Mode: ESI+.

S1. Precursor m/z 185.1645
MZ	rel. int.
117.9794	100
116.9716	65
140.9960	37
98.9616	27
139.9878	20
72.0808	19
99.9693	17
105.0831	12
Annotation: Likely inorganic or metal-containing ion. A better scan would help confirm this. Confidence 0.78. The spectrum may be mixed. RT = 10.6 min CE 50.

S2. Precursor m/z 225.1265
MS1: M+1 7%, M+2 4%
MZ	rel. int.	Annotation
58.0652	100	C3H8N+
168.0692	62	C5H14NO3S+
225.1274	59	C8H21N2O3S+ precursor
53.0691	39
73.9374	39
Annotation: Best ion formula, uncertain: C8H21N2O3S+. Confidence 0.71. RT = 10.6 min CE 50.

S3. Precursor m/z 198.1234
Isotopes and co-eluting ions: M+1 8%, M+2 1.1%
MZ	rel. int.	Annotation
95.0603	100	C5H7N2+
60.0807	27	C3H10N+ protonated trimethylamine
154.1340	24	C8H16N3+
198.1247	8	C9H16N3O2+ precursor
68.0494	5	C4H6N+
178.2199	3
84.0953	2
45.9089	2
127.0116	2
Annotation: Likely Hercynine, C[N+](C)(C)C(Cc1cnc[nH]1)C(=O)[O-] (C9H15N3O2, [M+H]+). Likely class: Carboxylic acids and derivatives. Confidence 0.71. RT = 10.6 min CE 50.
Ranked candidates for C9H15N3O2 [M+H]+: 0.71 Hercynine, C[N+](C)(C)C(Cc1cnc[nH]1)C(=O)[O-]; 0.29 something else

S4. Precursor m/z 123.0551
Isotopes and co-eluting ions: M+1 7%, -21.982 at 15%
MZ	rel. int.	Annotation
123.0552	100	C6H7N2O+ precursor
80.0496	25	C5H6N+
76.0942	12
78.0649	6
Annotation: Likely formula C6H6N2O ([M+H]+, ion C6H7N2O+). Confidence 0.83. RT = 10.6 min CE 50.
Ranked candidates for C6H6N2O [M+H]+: 0.43 Nicotinamide, NC(=O)c1cccnc1; 0.08 Isonicotinamide, NC(=O)c1ccncc1; 0.08 4H-pyrrolo[1,2-e][1,2,5]oxadiazine, C1=NOc2cccn2C1; 0.41 something else

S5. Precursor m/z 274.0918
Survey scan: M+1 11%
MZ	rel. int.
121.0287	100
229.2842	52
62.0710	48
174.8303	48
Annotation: Ion formula C11H16NO7+; adduct and structure open. A better scan would help confirm this. Much of the strong signal is not assigned to this ion. RT = 10.6 min CE 50.

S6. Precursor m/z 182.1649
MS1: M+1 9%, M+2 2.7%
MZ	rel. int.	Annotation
139.1234	100	C8H15N2+
97.0757	46	C5H9N2+
43.9271	31
67.8868	29
Annotation: Likely formula C10H19N3 ([M+H]+, ion C10H20N3+). Confidence 0.79. RT = 10.7 min CE 50.

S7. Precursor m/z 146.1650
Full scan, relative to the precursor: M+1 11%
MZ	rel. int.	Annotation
72.0806	100	C4H10N+
58.0651	21	C3H8N+
86.0971	16	C5H12N+
112.1119	15
146.1659	15	C7H20N3+ precursor
Annotation: Likely spermidine, NCCCCNCCCN or a close isomer (C7H19N3, [M+H]+). Likely class: Organonitrogen compounds. Confidence 0.83. RT = 10.6 min CE 50.
Ranked candidates for C7H19N3 [M+H]+: 0.48 spermidine, NCCCCNCCCN; 0.52 something else

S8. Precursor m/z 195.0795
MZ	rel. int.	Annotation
195.0790	100	C6H15N2O3S+ precursor
45.0335	81	C2H5O+
89.0596	27	C4H9O2+
152.0375	22	C4H10NO3S+
136.0473	19
87.0917	18	C4H11N2+
70.0655	12	C4H8N+
163.0996	11
99.0919	11	C5H11N2+
Annotation: [M+H]+ of C6H14N2O3S; best candidate, uncertain: 2-piperazin-1-ylethanesulfonic acid, O=S(=O)(O)CCN1CCNCC1. Confidence 0.68. The spectrum may be mixed. RT = 10.6 min CE 50.
Ranked candidates for C6H14N2O3S [M+H]+: 0.68 2-piperazin-1-ylethanesulfonic acid, O=S(=O)(O)CCN1CCNCC1; 0.32 something else

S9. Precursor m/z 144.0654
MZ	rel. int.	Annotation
72.0807	100	C4H10N+
144.0656	83	C6H10NO3+ precursor
55.0540	24	C4H7+
100.1123	23
Annotation: Likely formula C6H9NO3 ([M+H]+, ion C6H10NO3+). Confidence 0.83. The spectrum may be mixed. RT = 10.6 min CE 50.
Ranked candidates for C6H9NO3 [M+H]+: 0.38 Trimethadione, CN1C(=O)OC(C)(C)C1=O; 0.06 5,5-dimethyl-2-oxo-1,3-oxazolidine-3-carbaldehyde, CC1(C)CN(C=O)C(=O)O1; 0.56 something else

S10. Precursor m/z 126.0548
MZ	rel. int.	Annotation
108.0444	100	C6H6NO+
126.0541	37	C6H8NO2+ precursor
80.0495	30	C5H6N+
116.9425	18
Annotation: Likely formula C6H7NO2 ([M+H]+, ion C6H8NO2+). Confidence 0.79. The spectrum may be mixed. RT = 10.6 min CE 50.

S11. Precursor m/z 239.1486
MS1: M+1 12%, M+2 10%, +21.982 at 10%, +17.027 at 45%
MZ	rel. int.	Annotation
89.0597	100	C4H9O2+
152.0376	26
90.0627	25
131.0788	22
Annotation: [M+H]+ of C10H22O6; best candidate, uncertain: pentaethylene glycol, OCCOCCOCCOCCOCCO. Confidence 0.59. RT = 10.7 min CE 50.
Ranked candidates for C10H22O6 [M+H]+: 0.59 pentaethylene glycol, OCCOCCOCCOCCOCCO; 0.41 something else

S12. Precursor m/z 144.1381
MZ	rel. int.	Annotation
72.0806	100	C4H10N+
84.0443	21
43.0178	19	C2H3O+
Annotation: Likely formula C8H17NO ([M+H]+, ion C8H18NO+). Confidence 0.82. The spectrum may be mixed. RT = 10.6 min CE 50.

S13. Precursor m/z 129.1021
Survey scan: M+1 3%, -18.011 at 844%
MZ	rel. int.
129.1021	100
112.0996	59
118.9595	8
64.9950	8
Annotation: Likely formula C6H12N2O ([M+H]+, ion C6H13N2O+). Confidence 0.72. RT = 10.6 min CE 50.

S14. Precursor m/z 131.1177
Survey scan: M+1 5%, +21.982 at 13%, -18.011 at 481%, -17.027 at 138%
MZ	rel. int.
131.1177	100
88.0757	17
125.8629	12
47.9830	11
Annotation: Likely formula C6H14N2O ([M+H]+, ion C6H15N2O+). RT = 10.6 min CE 50.

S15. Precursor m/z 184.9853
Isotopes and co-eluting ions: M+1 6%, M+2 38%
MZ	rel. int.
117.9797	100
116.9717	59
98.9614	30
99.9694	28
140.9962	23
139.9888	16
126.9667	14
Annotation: Likely inorganic or metal-containing ion. Confidence 0.80. RT = 10.6 min CE 50.

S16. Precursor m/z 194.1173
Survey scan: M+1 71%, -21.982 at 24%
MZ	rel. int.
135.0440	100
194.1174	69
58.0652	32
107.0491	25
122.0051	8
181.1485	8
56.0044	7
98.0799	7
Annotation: Neutral losses: C3H9N to 135.0440. No confident formula. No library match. RT = 10.6 min CE 50.

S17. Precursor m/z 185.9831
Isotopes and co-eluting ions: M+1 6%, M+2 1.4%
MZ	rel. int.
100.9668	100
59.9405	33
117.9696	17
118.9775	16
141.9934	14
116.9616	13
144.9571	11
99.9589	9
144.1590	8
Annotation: Likely inorganic or metal-containing ion. Confidence 0.80. RT = 10.6 min CE 50.

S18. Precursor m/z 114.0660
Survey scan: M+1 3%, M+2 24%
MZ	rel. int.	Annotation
114.0660	100	C4H8N3O+ precursor
44.0494	87	C2H6N+
72.0808	21
58.0652	7	C3H8N+
86.0600	7
86.0712	6	C3H8N3+
55.0542	5
63.9380	4
65.0882	3
43.0178	3
Annotation: Likely Creatinine, CN1CC(=O)NC1=N (C4H7N3O, [M+H]+). Likely class: Carboxylic acids and derivatives. Confidence 0.87. RT = 10.6 min CE 50.
Ranked candidates for C4H7N3O [M+H]+: 0.87 Creatinine, CN1CC(=O)NC1=N; 0.13 something else

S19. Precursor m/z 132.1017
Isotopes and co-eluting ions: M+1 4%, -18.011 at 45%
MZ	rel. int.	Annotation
86.0963	100	C5H12N+
69.0699	11	C5H9+
44.0495	11	C2H6N+
132.1021	7	C6H14NO2+ precursor
Annotation: Likely Leucine, CC(C)CC(N)C(=O)O or a close isomer (C6H13NO2, [M+H]+). Likely class: Carboxylic acids and derivatives. Confidence 0.82. RT = 10.6 min CE 50.
Ranked candidates for C6H13NO2 [M+H]+: 0.82 Leucine, CC(C)CC(N)C(=O)O; 0.18 something else

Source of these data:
Organism or sample type: Homo sapiens (uninfected)
Mass spectrometer: Thermo Orbitrap Exploris 240
Material: red blood cells
Time: 8 h
Dose: 41 µM
Health: uninfected
Sample: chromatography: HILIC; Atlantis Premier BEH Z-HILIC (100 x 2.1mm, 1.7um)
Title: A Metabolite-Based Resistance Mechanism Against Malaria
